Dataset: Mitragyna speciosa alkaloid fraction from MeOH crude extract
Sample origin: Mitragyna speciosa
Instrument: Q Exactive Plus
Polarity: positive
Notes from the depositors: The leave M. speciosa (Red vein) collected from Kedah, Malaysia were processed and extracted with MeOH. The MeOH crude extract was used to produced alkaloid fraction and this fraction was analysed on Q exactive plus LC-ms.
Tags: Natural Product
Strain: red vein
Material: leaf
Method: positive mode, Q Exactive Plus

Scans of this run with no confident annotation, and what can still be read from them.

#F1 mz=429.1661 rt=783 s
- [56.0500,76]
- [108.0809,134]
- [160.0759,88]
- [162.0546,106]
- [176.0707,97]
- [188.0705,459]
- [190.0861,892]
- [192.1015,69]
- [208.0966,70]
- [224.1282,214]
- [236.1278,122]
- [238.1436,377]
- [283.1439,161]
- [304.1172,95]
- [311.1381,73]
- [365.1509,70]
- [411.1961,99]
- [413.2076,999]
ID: Small ions: 108.0809 C7H10N+, 56.0500 C3H6N+. No confident formula. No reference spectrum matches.

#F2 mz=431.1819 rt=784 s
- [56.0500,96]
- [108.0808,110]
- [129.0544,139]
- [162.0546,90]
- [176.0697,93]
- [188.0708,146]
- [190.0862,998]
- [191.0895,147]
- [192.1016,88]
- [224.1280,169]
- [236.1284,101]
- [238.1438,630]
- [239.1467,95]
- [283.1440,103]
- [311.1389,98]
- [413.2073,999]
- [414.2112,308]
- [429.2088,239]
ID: Small ions: 108.0808 C7H10N+, 56.0500 C3H6N+. No confident formula. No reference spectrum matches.

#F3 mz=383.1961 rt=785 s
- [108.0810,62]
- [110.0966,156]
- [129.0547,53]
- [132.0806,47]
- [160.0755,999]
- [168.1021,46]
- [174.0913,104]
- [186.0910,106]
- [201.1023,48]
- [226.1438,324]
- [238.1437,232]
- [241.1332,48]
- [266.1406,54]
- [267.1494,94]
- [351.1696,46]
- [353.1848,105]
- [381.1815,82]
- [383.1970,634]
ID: Ion C22H27N2O4+, likely [M+H]+ of C22H26N2O4; structure open.
Fragment ions: 108.0810 C7H10N+ | 110.0966 C7H12N+ | 129.0547 C6H9O3+ | 132.0806 C9H10N+ | 160.0755 C10H10NO+ | 168.1021 C9H14NO2+ | 174.0913 C11H12NO+ | 186.0910 C12H12NO+ | 201.1023 C12H13N2O+ | 226.1438 C12H20NO3+ | 238.1437 C13H20NO3+ | 241.1332 C15H17N2O+ | 267.1494 C17H19N2O+ | 351.1696 C21H23N2O3+ | 353.1848 C21H25N2O3+ | 383.1970 C22H27N2O4+ precursor

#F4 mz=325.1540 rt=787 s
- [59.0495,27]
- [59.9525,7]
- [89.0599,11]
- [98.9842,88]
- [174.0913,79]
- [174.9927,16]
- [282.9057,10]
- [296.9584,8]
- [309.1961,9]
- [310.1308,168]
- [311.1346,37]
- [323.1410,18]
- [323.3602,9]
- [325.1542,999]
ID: Small ions: 89.0599 C4H9O2+, 59.0495 C3H7O+. No confident formula. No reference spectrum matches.

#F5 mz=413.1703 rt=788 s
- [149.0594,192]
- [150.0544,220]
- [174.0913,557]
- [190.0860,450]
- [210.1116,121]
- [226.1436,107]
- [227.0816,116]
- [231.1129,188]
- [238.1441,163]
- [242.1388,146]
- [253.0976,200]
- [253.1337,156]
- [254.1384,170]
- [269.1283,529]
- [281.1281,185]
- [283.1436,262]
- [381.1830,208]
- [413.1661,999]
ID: Neutral losses: C5H8O4 to 281.1281. Candidate ion formulas, none certain: C22H25N2O6+, score 0.40. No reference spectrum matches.

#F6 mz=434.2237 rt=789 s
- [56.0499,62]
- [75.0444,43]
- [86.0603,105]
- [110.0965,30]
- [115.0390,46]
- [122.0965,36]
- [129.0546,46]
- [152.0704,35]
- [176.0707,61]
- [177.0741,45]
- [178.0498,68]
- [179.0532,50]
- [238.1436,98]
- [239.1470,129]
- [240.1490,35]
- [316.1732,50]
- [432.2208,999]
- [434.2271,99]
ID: Small ions: 86.0603 C4H8NO+, 56.0499 C3H6N+. No confident formula. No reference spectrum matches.

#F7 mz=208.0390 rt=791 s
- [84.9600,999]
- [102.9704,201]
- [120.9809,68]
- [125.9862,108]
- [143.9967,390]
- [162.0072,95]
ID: Probably not a sample metabolite as such: calcium adduct ion, CaC7H10N3O2+.

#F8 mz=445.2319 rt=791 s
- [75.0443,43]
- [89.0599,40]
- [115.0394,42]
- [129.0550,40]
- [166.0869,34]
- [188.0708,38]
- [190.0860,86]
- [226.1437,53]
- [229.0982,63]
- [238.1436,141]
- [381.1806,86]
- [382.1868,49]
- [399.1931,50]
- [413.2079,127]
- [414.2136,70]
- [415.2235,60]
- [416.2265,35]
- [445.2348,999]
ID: Ion formula probably C24H33N2O6+.
Fragment ions: 75.0443 C3H7O2+ | 115.0394 C5H7O3+ | 129.0550 C6H9O3+ | 166.0869 C9H12NO2+ | 188.0708 C11H10NO2+ | 190.0860 C11H12NO2+ | 226.1437 C12H20NO3+ | 229.0982 C13H13N2O2+ | 238.1436 C13H20NO3+ | 381.1806 C22H25N2O4+ | 382.1868 C22H26N2O4+• | 399.1931 C22H27N2O5+ | 413.2079 C23H29N2O5+ | 414.2136 C23H30N2O5+• | 415.2235 C23H31N2O5+ | 445.2348 C24H33N2O6+ precursor
